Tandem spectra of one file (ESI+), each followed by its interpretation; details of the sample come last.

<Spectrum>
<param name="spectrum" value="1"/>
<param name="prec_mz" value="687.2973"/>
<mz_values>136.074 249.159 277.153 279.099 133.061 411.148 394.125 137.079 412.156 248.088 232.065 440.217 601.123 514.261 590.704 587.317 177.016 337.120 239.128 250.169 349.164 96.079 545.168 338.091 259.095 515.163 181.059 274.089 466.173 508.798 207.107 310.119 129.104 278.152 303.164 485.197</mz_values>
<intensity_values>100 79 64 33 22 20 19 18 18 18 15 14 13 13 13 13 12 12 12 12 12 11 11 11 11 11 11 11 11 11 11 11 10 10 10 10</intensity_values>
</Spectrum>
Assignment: Best ion formula, uncertain: C32H43N6O11+. (p = 0.57). Retention 3.1 min.
Possible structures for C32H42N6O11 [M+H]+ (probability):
  CC(C)CC(NC(=O)C(N)Cc1ccc(O)cc1)C(=O)NC(CC(=O)O)C(=O)NC(CC(N)=O)C(=O)NC(Cc1ccc(O)cc1)C(=O)O 18%
  CC(C)CC(NC(=O)C(N)Cc1ccc(O)cc1)C(=O)NC(Cc1ccc(O)cc1)C(=O)NC(CC(=O)O)C(=O)NC(CC(N)=O)C(=O)O 6%
  CCC(C)C(NC(=O)C(CC(=O)O)NC(=O)C(N)Cc1ccc(O)cc1)C(=O)NC(CC(N)=O)C(=O)NC(Cc1ccc(O)cc1)C(=O)O 4%
  something else 72%
Peaks:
  133.061 = C4H9N2O3+
  136.074 = C6H8N4+•
  248.088 = C8H14N3O6+
  249.159 = C14H21N2O2+
  250.169 = C14H22N2O2+•
  274.089 = C6H16N3O9+
  310.119 = C17H16N3O3+
  338.091 = C21H12N3O2+
  394.125 = C17H20N3O8+
  412.156 = C14H26N3O11+
  515.163 = C25H27N2O10+ loss of C7H16N4O
  587.317 = C29H43N6O7+ loss of C3O4

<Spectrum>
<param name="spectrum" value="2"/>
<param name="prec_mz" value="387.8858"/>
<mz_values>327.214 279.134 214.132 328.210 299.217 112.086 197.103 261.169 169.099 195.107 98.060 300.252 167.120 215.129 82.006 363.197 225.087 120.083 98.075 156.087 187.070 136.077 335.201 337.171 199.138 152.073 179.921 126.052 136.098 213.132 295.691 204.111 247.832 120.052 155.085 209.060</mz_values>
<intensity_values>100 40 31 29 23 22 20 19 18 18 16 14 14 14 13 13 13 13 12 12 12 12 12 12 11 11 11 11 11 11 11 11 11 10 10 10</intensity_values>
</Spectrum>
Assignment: Fragments with one fitting formula: 155.085 C12H11+, 136.077 C8H10NO+. Retention 3.3 min.

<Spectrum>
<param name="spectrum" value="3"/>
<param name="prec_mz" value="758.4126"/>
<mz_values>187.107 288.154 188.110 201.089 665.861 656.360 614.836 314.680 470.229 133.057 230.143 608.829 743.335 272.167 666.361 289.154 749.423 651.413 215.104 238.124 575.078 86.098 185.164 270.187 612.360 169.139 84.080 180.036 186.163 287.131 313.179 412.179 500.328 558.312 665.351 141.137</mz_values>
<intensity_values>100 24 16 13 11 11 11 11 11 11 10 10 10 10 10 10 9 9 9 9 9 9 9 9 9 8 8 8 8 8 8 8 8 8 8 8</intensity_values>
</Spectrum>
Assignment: Fragments with one fitting formula: 86.098 C5H12N+, 84.080 C5H10N+. Retention 3.7 min.

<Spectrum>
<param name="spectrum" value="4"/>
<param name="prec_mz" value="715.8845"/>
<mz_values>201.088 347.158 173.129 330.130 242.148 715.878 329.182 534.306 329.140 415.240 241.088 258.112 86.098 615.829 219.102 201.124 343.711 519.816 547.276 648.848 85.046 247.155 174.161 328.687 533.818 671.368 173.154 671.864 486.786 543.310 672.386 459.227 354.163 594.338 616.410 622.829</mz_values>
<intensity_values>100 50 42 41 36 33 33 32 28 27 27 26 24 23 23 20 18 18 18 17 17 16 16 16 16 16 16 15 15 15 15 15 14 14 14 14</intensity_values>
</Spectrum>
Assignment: Fragments with one fitting formula: 174.161 C8H20N3O+, 86.098 C5H12N+. Possible markers: 86.098 (leucine or isoleucine immonium). Retention 3.9 min.

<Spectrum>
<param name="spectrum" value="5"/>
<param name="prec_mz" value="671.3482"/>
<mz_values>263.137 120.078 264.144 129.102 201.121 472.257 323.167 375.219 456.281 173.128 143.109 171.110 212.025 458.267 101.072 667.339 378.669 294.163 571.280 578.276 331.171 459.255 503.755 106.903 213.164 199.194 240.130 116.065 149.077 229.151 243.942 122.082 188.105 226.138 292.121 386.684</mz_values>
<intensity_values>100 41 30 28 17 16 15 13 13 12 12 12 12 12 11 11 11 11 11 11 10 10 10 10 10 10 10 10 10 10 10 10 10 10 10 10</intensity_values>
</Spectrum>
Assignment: Fragments with one fitting formula: 101.072 C4H9N2O+. Ranked ion formulas (unconfirmed): C41H48N2NaO5+ 0.12. Retention 3.9 min.

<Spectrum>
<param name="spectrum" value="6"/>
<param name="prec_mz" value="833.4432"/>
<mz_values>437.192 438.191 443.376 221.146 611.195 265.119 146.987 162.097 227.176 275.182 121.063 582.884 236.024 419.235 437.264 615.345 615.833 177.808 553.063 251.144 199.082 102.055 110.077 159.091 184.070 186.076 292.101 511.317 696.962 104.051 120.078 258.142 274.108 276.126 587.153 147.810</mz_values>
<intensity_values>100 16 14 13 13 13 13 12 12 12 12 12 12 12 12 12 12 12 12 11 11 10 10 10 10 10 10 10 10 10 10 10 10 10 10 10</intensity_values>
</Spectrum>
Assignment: Fragments with one fitting formula: 159.091 C10H11N2+, 102.055 C4H8NO2+. Retention 5.8 min.

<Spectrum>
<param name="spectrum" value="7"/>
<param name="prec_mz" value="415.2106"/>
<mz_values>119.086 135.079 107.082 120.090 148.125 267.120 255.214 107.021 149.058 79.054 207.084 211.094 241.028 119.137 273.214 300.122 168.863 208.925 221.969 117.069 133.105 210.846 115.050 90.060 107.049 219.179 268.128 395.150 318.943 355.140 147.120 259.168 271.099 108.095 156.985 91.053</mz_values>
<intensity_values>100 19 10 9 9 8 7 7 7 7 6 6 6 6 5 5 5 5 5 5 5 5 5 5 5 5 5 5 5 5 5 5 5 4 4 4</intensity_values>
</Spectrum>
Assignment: Likely formula C24H30O6 ([M+H]+, ion C24H31O6+). (p = 0.77). Retention 5.9 min.
Peaks:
  79.054 = C6H7+
  107.049 = C7H7O+
  117.069 = C9H9+
  119.086 = C9H11+
  259.168 = C17H23O2+ loss of C7H8O4

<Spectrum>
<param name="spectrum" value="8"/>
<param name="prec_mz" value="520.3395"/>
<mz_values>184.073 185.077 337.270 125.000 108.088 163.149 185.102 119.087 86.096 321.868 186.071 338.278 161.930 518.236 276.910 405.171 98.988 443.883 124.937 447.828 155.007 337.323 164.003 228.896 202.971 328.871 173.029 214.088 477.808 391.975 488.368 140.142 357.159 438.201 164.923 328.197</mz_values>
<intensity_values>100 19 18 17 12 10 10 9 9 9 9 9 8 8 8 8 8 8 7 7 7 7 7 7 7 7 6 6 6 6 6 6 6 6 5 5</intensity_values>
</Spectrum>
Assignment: Likely formula C26H50NO7P ([M+H]+, ion C26H51NO7P+). Likely class: Glycerophospholipids. (p = 0.75). Retention 6.4 min.
Peaks:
  86.096 = C5H12N+
  125.000 = C2H6O4P+
  140.142 = C9H18N+
  163.149 = C12H19+

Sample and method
Organism: Homo sapiens
Instrument: maXis
Sample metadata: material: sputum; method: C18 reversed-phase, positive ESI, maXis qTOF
Project: Cross Sectional CF Sputum Samples
Keywords: cystic fibrosis, sputum
